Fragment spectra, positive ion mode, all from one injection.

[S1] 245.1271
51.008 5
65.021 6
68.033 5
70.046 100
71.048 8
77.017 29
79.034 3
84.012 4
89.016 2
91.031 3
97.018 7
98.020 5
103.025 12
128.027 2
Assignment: Best ion formula, uncertain: C14H17N2O2+. This scan alone may not settle the call. Much of the strong signal is not assigned to this ion. Retention 80 s.

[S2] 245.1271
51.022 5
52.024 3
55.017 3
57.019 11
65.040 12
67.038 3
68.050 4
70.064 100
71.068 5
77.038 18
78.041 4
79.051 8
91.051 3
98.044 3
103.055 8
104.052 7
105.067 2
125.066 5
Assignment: [M+H]+ of C14H16N2O2; a weak lead is cyclo(L-Phe-D-Pro), O=C1NC(Cc2ccccc2)C(=O)N2CCCC12 or something close to it. Confidence 0.70. Retention 81 s.
Assigned peaks: 51.022 C4H3+; 65.040 C5H5+; 68.050 C4H6N+; 70.064 C4H8N+; 77.038 C6H5+; 103.055 C8H7+
Chance of each structure for C14H16N2O2 [M+H]+: cyclo(L-Phe-D-Pro), O=C1NC(Cc2ccccc2)C(=O)N2CCCC12 0.70; none of these 0.30

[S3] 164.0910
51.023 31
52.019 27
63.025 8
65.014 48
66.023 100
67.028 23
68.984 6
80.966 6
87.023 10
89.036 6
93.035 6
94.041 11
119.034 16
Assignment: Composition C7H10N5+; not identified further. Confidence 0.99. Retention 78 s.
Assigned peaks: 51.023 C4H3+; 52.019 C3H2N+; 65.014 C3HN2+ (loss of C4H9N3); 94.041 C4H4N3+ (loss of C3H6N2); 119.034 C5H3N4+ (loss of C2H7N)

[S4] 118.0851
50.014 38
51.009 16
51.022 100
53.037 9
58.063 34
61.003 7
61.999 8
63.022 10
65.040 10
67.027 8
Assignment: Best ion formula, uncertain: C5H12NO2+. Confidence 0.67. Retention 83 s.
Assigned peaks: 51.022 C4H3+ (loss of CH9NO2)

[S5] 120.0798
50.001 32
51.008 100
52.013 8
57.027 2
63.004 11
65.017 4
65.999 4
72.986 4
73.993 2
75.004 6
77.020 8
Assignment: Best ion formula, uncertain: C8H10N+. This scan alone may not settle the call. Much of the strong signal is not assigned to this ion. Retention 79 s.

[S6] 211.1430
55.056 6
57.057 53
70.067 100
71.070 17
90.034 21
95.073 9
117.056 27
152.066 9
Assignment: Ion C11H19N2O2+, likely [M+H]+ of C11H18N2O2; structure open. Much of the strong signal is not assigned to this ion. Retention 78 s.

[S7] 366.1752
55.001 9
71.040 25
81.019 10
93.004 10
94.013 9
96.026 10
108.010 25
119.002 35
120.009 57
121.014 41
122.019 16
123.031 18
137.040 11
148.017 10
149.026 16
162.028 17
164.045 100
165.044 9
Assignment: Ion C16H24N5O5+, likely [M+H]+ of C16H23N5O5; structure open. Likely class: Purine nucleosides. This scan alone may not settle the call. Confidence 0.92. Retention 79 s.
Assigned peaks: 121.014 C4HN4O+; 162.028 C7H4N3O2+; 164.045 C7H6N3O2+
Chance of each structure for C16H23N5O5 [M+H]+: CN(C)c1ncnc2c1ncn2C1OC(CO)C(O)C1OC1CCCO1 0.08; CCCC(=O)OCC1OC(n2cnc3c(N(C)C)ncnc32)C(O)C1O (in silico) 0.08; CC(C)C(=O)OCC1OC(n2cnc3c(N(C)C)ncnc32)C(O)C1O (in silico) 0.05; none of these 0.79

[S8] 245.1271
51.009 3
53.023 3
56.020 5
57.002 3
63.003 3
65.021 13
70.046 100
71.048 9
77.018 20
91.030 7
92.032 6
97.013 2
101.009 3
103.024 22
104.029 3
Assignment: Best ion formula, uncertain: C14H17N2O2+. This scan alone may not settle the call. Much of the strong signal is not assigned to this ion. Retention 79 s.

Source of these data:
Source: Antarctic bacteria
Instrument: Agilent QTOF
Preparation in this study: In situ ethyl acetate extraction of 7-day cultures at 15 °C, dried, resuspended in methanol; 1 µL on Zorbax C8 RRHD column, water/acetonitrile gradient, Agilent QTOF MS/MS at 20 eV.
Medium: CGA
Project: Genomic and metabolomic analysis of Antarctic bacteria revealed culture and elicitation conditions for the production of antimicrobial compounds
